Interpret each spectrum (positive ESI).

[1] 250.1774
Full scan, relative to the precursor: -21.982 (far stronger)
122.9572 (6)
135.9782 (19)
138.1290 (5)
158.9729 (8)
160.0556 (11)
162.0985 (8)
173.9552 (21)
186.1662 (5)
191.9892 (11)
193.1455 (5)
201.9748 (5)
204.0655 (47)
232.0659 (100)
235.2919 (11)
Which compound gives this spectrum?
Ion formula probably C13H25NNaO2+. This ion alone may not settle the call. Some main peaks are unassigned, so the spectrum may be mixed. Observed at 4227 s. CE 35.

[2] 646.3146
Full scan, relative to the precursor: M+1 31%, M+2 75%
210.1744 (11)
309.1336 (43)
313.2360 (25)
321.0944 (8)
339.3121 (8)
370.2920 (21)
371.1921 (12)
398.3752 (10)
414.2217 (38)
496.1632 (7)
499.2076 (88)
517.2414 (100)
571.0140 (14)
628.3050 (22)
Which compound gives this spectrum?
Formula candidates: C29H54NNaO9PS+ 0.19. Losses from the precursor: H2O to 628.3050. Observed at 4252 s. CE 35.

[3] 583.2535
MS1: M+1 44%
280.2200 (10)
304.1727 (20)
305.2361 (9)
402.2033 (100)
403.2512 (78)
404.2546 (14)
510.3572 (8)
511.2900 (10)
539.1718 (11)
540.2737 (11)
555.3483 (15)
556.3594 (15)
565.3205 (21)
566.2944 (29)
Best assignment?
Formula candidates: C31H37F2N4O3S+ 0.11. Observed at 4281 s. CE 35.

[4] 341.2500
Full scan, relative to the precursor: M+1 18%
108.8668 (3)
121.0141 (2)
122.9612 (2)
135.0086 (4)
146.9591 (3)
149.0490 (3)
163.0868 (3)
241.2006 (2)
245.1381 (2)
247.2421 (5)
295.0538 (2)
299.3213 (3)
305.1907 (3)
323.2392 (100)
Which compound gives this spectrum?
Formula candidates: C20H37O2S+ 0.10. Losses from the precursor: H2O to 323.2392. Observed at 4290 s. CE 35.

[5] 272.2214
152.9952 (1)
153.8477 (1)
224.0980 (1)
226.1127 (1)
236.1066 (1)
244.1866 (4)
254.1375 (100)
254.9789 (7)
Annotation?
Ion formula probably C15H30NO3+. A better scan would help confirm this. Some main peaks are unassigned, so the spectrum may be mixed. Observed at 4307 s. CE 35.

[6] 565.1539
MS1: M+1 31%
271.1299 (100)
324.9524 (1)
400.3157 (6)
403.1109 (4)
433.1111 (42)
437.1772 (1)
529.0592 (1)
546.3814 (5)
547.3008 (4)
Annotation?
Formula candidates: C20H30N4O13P+ 0.09. Losses from the precursor: C5H8O4 to 433.1111. Observed at 4311 s. CE 35.

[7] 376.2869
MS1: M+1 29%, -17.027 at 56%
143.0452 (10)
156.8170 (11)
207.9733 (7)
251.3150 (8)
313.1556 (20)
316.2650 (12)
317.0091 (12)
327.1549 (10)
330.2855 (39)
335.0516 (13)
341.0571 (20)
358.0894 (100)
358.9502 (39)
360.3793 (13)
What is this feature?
Losses from the precursor: C2H4O2 to 316.2650. Observed at 4340 s. CE 35.

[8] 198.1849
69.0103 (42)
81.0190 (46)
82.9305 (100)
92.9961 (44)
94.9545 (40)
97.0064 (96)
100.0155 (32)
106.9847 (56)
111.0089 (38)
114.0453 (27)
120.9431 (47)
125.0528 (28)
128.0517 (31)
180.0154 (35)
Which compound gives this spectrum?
Ion formula probably C12H24NO+. Some main peaks are unassigned, so the spectrum may be mixed. The spectrum may be mixed. Observed at 4344 s. CE 35.

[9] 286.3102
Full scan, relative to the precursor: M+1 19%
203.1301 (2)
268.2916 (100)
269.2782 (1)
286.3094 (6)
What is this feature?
Ion formula probably C18H40NO+. Some main peaks are unassigned, so the spectrum may be mixed. Observed at 4393 s. CE 35.

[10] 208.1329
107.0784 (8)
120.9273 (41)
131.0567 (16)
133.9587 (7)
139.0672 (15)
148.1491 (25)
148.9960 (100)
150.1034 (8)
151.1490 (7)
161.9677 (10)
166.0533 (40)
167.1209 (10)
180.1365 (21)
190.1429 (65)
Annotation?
Ion formula probably C12H18NO2+. Some main peaks are unassigned, so the spectrum may be mixed. Observed at 4475 s. CE 35.

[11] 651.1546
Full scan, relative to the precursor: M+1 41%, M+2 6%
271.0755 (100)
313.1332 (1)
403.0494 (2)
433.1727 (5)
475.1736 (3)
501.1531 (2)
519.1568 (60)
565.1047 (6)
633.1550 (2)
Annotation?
Formula candidates: C23H32N4O16P+ 0.14. Observed at 4501 s. CE 35.

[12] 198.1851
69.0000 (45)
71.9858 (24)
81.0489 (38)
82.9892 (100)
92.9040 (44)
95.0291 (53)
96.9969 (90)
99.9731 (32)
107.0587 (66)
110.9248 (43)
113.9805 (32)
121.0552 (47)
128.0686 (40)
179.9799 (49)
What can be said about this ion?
Ion formula probably C12H24NO+. Some main peaks are unassigned, so the spectrum may be mixed. The spectrum may be mixed. Observed at 4502 s. CE 35.

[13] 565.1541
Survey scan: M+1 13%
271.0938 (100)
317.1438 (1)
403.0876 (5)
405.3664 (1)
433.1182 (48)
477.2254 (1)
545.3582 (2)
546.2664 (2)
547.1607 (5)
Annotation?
Formula candidates: C19H34O17P+ 0.10. Observed at 4582 s. CE 35.

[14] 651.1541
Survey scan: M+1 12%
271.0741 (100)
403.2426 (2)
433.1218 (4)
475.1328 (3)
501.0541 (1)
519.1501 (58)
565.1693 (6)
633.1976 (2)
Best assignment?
Formula candidates: C21H37N2O17P2+ 0.10. Observed at 4638 s. CE 35.

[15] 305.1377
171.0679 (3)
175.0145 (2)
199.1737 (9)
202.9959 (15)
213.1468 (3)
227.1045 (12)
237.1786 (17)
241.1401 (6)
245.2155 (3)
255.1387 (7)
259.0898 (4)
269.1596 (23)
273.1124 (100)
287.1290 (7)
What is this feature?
Ion formula probably C17H21O5+. Estimated probability 0.68. Observed at 4699 s. CE 35.
Peak assignments: m/z 273.1124 C16H17O4+ | m/z 287.1290 C17H19O4+

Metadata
Listed for the study as a whole: Petroselinum crispum, blank sample
Mass spectrometer: LTQ-FT (Thermo Fisher Scientific)
This injection: organism: Petroselinum crispum; tissue: shoot; treatment: greenhouse grown; cultivar: Paramount
Study: LC-MS analysis of parsley
Accession: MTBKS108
